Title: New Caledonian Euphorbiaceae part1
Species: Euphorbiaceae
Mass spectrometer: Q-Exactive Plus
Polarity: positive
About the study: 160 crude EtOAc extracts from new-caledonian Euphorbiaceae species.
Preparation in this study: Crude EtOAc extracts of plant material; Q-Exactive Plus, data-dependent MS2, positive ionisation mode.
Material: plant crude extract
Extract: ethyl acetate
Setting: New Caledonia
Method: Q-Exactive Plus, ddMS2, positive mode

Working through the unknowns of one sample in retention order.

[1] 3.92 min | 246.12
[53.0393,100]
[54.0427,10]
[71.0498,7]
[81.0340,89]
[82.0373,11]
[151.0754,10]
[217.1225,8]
Best ion formula, uncertain: C15H17O3+. What was isolated is the M+1 isotope of that ion.

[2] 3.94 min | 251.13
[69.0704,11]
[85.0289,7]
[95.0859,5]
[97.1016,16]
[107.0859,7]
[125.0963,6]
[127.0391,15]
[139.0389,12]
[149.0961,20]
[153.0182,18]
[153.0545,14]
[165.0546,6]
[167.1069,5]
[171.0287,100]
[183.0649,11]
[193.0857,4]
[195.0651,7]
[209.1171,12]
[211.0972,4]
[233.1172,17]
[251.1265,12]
Small ions: 107.0859 C8H11+, 97.1016 C7H13+, 85.0289 C4H5O2+, 69.0704 C5H9+.

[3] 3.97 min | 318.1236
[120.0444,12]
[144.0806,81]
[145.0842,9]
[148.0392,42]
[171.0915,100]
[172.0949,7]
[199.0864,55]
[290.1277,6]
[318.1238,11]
Small ions: 171.0915 C11H11N2+, 144.0806 C10H10N+.

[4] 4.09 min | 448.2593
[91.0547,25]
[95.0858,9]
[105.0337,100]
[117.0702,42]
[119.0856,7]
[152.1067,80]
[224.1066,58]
Small ions: 119.0856 C9H11+, 117.0702 C9H9+, 95.0858 C7H11+, 91.0547 C7H7+.

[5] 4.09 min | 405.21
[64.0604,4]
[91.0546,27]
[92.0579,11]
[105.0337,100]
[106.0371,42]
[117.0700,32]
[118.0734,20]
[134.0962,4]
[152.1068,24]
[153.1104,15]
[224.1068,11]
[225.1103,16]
Small ions: 117.0700 C9H9+, 91.0546 C7H7+.

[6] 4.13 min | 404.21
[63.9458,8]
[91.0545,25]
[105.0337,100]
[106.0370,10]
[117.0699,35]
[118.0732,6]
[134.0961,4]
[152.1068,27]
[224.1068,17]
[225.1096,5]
Small ions: 117.0699 C9H9+, 91.0545 C7H7+.

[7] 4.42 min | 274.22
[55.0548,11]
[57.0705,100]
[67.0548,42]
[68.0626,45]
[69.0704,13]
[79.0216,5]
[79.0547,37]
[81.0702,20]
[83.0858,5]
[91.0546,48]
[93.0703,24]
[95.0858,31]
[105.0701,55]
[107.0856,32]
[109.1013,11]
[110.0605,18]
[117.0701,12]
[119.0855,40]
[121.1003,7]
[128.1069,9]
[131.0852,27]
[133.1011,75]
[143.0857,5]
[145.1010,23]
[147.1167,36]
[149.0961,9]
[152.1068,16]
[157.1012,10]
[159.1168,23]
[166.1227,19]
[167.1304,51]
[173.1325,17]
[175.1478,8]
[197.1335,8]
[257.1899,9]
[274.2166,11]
Small ions: 83.0858 C6H11+, 69.0704 C5H9+, 67.0548 C5H7+, 57.0705 C4H9+, 55.0548 C4H7+.

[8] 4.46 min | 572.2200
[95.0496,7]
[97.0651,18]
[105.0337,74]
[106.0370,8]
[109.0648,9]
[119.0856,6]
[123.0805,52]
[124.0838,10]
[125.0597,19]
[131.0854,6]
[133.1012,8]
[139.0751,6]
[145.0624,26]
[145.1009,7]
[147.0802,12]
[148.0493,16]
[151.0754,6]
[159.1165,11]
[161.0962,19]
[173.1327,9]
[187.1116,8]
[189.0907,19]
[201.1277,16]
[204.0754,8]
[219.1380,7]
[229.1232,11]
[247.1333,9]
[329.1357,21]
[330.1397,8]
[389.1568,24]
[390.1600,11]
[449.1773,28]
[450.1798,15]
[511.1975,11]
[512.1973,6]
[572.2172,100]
Small ions: 173.1327 C13H17+, 159.1165 C12H15+, 145.1009 C11H13+, 131.0854 C10H11+, 119.0856 C9H11+, 97.0651 C6H9O+, 95.0496 C6H7O+.

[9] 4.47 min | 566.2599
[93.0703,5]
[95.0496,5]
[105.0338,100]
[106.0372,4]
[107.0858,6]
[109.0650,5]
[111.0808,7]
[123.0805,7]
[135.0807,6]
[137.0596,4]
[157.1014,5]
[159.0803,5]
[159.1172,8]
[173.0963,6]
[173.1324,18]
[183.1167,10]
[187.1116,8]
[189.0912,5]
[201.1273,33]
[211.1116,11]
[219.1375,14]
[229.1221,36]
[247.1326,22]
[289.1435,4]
Small ions: 173.1324 C13H17+, 159.1172 C12H15+, 135.0807 C9H11O+, 111.0808 C7H11O+, 109.0650 C7H9O+, 107.0858 C8H11+, 95.0496 C6H7O+.

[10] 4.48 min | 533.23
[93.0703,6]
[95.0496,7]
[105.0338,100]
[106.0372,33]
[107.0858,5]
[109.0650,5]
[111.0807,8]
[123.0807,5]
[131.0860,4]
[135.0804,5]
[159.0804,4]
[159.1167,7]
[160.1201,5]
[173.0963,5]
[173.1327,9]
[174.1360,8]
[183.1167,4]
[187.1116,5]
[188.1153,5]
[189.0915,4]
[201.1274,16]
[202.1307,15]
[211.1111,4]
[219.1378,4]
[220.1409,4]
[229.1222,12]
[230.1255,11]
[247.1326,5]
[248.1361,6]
Best ion formula, uncertain: C28H35O10+. What was isolated is the M+2 isotope of that ion.

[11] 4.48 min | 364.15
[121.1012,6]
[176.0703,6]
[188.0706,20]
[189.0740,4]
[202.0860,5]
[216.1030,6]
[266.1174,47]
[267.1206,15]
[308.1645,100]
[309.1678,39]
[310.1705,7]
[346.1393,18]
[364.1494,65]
No confident match or formula.

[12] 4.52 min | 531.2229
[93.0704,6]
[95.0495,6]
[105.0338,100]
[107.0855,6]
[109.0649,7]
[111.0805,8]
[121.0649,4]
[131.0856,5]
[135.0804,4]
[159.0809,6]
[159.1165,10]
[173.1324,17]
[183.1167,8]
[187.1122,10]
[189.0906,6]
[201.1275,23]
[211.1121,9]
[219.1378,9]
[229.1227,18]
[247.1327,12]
Small ions: 173.1324 C13H17+, 159.1165 C12H15+, 111.0805 C7H11O+, 109.0649 C7H9O+, 107.0855 C8H11+, 95.0495 C6H7O+, 93.0704 C7H9+.

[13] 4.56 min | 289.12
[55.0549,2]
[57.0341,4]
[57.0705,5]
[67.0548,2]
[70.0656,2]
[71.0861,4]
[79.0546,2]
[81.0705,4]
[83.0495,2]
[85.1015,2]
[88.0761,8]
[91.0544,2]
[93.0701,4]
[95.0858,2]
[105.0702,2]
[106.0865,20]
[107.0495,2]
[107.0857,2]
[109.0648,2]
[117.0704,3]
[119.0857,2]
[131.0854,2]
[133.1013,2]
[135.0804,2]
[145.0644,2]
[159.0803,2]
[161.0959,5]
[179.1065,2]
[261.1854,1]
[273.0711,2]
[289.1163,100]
Small ions: 131.0854 C10H11+, 119.0857 C9H11+, 117.0704 C9H9+, 107.0857 C8H11+, 107.0495 C7H7O+, 106.0865 C4H12NO2+, 105.0702 C8H9+, 95.0858 C7H11+, 93.0701 C7H9+, 91.0544 C7H7+, 88.0761 C4H10NO+, 85.1015 C6H13+, 83.0495 C5H7O+, 81.0705 C6H9+, 79.0546 C6H7+, 71.0861 C5H11+, 70.0656 C4H8N+, 67.0548 C5H7+, 57.0705 C4H9+, 57.0341 C3H5O+, 55.0549 C4H7+.

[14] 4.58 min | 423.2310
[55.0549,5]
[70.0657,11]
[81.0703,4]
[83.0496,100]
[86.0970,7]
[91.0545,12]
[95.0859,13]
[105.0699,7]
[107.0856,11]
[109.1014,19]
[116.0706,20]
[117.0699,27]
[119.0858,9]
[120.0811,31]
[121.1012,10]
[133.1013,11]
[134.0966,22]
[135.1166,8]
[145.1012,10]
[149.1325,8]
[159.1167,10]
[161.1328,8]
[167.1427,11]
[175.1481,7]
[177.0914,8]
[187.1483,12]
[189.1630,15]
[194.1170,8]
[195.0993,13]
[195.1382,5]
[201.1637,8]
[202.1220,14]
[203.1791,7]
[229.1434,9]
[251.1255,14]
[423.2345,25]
Small ions: 161.1328 C12H17+, 159.1167 C12H15+, 149.1325 C11H17+, 145.1012 C11H13+, 134.0966 C9H12N+, 120.0811 C8H10N+, 119.0858 C9H11+, 117.0699 C9H9+, 116.0706 C5H10NO2+, 109.1014 C8H13+, 107.0856 C8H11+, 105.0699 C8H9+, 95.0859 C7H11+, 91.0545 C7H7+, 86.0970 C5H12N+, 83.0496 C5H7O+, 70.0657 C4H8N+.

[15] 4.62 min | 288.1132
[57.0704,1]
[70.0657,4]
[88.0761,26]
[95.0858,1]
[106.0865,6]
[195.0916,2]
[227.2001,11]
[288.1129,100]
Small ions: 106.0865 C4H12NO2+, 88.0761 C4H10NO+, 70.0657 C4H8N+.

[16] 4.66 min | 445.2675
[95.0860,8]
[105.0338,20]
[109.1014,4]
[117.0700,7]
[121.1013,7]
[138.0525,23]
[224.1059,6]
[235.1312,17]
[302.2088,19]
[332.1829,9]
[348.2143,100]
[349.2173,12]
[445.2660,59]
Small ions: 117.0700 C9H9+, 95.0860 C7H11+.
